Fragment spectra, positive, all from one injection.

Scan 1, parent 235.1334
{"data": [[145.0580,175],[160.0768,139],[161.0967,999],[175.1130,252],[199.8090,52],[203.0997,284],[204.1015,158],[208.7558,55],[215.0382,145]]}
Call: C14H19O3+; most likely C14H18O3 as [M+H]+. No structure assigned. A better scan would help confirm this. Confidence 0.79. It comes off at 5.7 min.
Fragment ions: 175.1130 C12H15O+ (loss of C2H4O2); 161.0967 C11H13O+ (loss of C3H6O2)

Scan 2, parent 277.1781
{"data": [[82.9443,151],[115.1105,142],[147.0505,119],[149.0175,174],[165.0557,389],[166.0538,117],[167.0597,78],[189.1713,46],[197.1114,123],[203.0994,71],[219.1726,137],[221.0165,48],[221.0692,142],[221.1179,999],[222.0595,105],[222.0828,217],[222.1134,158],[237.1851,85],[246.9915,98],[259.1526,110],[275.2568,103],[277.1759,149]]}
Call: Tentative composition C17H25O3+. A better scan would help confirm this. Confidence 0.78. It comes off at 5.6 min.
Fragment ions: 221.1179 C13H17O3+ (loss of C4H8); 219.1726 C15H23O+ (loss of C2H2O2); 165.0557 C9H9O3+; 115.1105 C7H15O+

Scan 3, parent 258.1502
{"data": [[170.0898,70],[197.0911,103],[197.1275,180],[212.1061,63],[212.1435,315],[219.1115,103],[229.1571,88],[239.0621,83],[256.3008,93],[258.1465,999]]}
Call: Tentative composition C16H20NO2+. A better scan would help confirm this. It comes off at 5.4 min.

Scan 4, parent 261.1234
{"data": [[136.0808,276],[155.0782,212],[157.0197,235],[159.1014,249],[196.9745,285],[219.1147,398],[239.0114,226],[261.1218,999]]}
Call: Tentative composition C14H17N2O3+. It comes off at 5.6 min.

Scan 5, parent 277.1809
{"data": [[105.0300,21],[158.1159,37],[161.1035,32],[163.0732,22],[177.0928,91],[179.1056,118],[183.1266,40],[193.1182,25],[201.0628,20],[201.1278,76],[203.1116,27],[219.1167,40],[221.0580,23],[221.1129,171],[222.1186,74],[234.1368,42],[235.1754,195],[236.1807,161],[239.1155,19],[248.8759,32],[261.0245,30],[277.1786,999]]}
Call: Tentative composition C17H25O3+. A better scan would help confirm this. It comes off at 6.1 min.

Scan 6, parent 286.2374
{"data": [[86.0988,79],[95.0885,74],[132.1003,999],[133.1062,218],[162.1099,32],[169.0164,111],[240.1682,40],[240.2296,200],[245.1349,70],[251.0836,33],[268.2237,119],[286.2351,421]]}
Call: C16H32NO3+; most likely C16H31NO3 as [M+H]+. No structure assigned. A better scan would help confirm this. Confidence 0.88. It comes off at 5.7 min.
Fragment ions: 286.2351 C16H32NO3+ precursor; 268.2237 C16H30NO2+ (loss of H2O); 240.2296 C15H30NO+ (loss of CH2O2); 132.1003 C6H14NO2+
Ranked candidates for C16H31NO3 [M+H]+: 2-(decanoylamino)hexanoic acid, CCCCCCCCCC(=O)NC(CCCC)C(=O)O: 0.24; Leu-C10:0, CCCCCCCCCC(=O)NC(CC(C)C)C(=O)O: 0.11; 2-(decanoylamino)-3-methylpentanoic acid, CCCCCCCCCC(=O)NC(C(=O)O)C(C)CC (in silico): 0.05; something else: 0.60

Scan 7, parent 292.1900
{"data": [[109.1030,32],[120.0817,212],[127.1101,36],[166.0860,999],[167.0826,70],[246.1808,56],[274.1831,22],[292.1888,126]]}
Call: [M+H]+ of C17H25NO3; best candidate, uncertain: Phe-C8:0, CCCCCCCC(=O)NC(Cc1ccccc1)C(=O)O. Likely class: Carboxylic acids and derivatives. Confidence 0.53. It comes off at 5.0 min.
Fragment ions: 292.1888 C17H26NO3+ precursor; 166.0860 C9H12NO2+; 120.0817 C8H10N+
Ranked candidates for C17H25NO3 [M+H]+: Phe-C8:0, CCCCCCCC(=O)NC(Cc1ccccc1)C(=O)O: 0.53; something else: 0.47

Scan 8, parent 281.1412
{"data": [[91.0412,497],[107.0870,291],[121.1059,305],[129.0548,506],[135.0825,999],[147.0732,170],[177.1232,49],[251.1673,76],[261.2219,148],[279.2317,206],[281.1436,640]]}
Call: Losses from the precursor: C6H10O4 to 135.0825. Fragments with one fitting formula: 107.0870 C8H11+. It comes off at 5.2 min.

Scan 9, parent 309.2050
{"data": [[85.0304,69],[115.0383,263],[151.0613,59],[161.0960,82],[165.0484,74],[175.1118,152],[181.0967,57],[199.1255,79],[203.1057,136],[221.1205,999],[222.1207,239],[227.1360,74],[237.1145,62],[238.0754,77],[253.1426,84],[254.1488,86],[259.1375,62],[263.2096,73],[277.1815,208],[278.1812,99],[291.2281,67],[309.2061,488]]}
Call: Tentative composition C18H29O4+. A better scan would help confirm this. Much of the strong signal is not assigned to this ion. It comes off at 5.9 min.

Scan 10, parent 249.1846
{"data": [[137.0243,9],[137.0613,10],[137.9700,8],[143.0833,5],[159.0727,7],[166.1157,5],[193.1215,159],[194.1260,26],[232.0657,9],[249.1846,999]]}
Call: C16H25O2+; most likely C16H24O2 as [M+H]+. No structure assigned. A better scan would help confirm this. Confidence 0.78. It comes off at 5.9 min.
Fragment ions: 249.1846 C16H25O2+ precursor; 193.1215 C12H17O2+ (loss of C4H8); 137.0613 C8H9O2+

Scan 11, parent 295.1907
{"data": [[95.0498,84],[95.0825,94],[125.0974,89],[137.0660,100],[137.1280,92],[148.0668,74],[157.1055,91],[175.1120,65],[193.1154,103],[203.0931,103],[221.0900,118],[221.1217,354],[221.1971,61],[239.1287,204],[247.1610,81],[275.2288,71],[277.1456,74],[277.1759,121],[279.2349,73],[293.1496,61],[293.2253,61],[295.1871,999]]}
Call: The ion is C17H27O4+. A better scan would help confirm this. It comes off at 5.1 min.

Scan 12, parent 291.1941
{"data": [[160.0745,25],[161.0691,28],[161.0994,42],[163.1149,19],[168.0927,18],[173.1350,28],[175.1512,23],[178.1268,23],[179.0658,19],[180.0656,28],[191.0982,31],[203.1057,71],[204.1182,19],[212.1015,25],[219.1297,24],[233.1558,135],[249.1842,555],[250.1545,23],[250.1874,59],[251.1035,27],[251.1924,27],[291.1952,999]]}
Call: The ion is C18H27O3+. A better scan would help confirm this. Confidence 0.92. It comes off at 5.7 min.
Fragment ions: 291.1952 C18H27O3+ precursor; 249.1842 C16H25O2+ (loss of C2H2O); 233.1558 C15H21O2+ (loss of C3H6O); 203.1057 C13H15O2+ (loss of C5H12O)
Ranked candidates for C18H26O3 [M+H]+: Octinoxate, CCCCC(CC)COC(=O)C=Cc1ccc(OC)cc1: 0.12; COc1cc(C)c(OC(C)=O)c2c1C(C)CCC2C(C)C: 0.03; something else: 0.85

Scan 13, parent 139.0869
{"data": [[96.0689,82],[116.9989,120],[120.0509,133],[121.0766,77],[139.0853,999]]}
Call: The ion is C7H11N2O+. A better scan would help confirm this. It comes off at 5.9 min.

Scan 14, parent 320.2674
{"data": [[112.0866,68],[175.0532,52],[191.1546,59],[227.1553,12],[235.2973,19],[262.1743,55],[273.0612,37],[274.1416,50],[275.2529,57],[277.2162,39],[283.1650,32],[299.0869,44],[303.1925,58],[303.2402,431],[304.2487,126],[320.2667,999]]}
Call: C19H34N3O+; most likely C19H33N3O as [M+H]+. No structure assigned. Confidence 0.90. It comes off at 5.2 min.
Fragment ions: 320.2667 C19H34N3O+ precursor; 303.2402 C19H31N2O+ (loss of NH3); 191.1546 C12H19N2+; 112.0866 C5H10N3+
Ranked candidates for C19H33N3O [M+H]+: CC(C)CC(CCN(C(C)C)C(C)C)(C(N)=O)c1ccccn1: 0.23; 3-tetradecylpyrazine-2-carboxamide, CCCCCCCCCCCCCCc1nccnc1C(N)=O: 0.06; something else: 0.71

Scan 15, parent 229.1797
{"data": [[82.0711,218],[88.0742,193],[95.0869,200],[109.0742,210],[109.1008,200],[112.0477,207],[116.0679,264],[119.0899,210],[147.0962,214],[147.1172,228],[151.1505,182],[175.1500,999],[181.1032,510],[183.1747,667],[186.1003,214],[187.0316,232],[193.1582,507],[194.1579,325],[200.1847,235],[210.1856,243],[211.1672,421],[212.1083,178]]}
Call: Tentative composition C13H25O3+. Much of the strong signal is not assigned to this ion. It comes off at 5.2 min.

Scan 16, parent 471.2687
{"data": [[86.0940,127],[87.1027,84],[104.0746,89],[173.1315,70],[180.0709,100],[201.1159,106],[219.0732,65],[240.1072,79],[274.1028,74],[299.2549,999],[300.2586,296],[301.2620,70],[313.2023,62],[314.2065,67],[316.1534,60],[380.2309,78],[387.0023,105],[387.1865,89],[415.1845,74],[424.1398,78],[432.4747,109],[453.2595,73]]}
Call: A weak lead: LPG 15:0, C21H43O9P, [M+H]+. A better scan would help confirm this. Confidence 0.69. It comes off at 5.6 min.
Fragment ions: 453.2595 C21H42O8P+ (loss of H2O); 299.2549 C18H35O3+; 173.1315 C13H17+

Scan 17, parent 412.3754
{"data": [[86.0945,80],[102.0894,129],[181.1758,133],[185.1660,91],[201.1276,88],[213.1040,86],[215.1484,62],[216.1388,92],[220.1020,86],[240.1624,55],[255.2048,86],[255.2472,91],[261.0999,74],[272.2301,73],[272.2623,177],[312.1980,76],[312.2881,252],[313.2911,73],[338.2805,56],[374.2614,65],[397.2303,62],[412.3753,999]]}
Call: The ion is C25H50NO3+. A better scan would help confirm this. It comes off at 6.0 min.

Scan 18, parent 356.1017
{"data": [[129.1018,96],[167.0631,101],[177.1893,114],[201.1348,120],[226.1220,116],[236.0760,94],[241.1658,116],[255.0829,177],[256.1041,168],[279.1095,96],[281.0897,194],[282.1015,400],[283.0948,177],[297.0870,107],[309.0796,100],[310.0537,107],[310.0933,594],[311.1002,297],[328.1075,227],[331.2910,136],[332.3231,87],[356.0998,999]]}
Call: The ion is C21H14N3O3+. A better scan would help confirm this. It comes off at 5.2 min.

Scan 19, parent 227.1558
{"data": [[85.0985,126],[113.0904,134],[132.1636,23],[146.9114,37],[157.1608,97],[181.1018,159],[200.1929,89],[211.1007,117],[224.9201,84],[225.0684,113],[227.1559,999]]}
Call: Tentative composition C15H19N2+. A better scan would help confirm this. It comes off at 5.0 min.

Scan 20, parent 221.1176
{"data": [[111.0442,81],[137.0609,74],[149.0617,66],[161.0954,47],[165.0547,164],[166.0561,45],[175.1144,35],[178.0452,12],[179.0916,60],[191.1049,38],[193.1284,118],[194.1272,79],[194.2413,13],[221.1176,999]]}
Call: Tentative composition C13H17O3+. It comes off at 5.7 min.

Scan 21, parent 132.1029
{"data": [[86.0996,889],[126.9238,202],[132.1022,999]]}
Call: Tentative composition C6H14NO2+. A better scan would help confirm this. It comes off at 5.4 min.

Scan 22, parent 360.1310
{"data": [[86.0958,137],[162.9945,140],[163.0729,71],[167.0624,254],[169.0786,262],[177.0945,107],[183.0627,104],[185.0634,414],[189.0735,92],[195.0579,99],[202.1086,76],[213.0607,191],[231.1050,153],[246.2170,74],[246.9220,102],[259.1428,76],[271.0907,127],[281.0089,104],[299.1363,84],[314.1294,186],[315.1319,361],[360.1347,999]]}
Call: Tentative composition C21H18N3O3+. A better scan would help confirm this. Much of the strong signal is not assigned to this ion. It comes off at 5.2 min.

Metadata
Organism or sample type: Staphylococcus caprae
Acquired on: maXis
Preparation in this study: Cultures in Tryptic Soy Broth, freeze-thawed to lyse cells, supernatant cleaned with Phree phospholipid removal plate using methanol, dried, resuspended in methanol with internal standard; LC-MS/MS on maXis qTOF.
Sample: setting: healthy human skin isolate; medium: Tryptic Soy Broth; material: bacterial culture supernatant extract; extract: methanol
Study: Staphylococcus healthy skin isolates
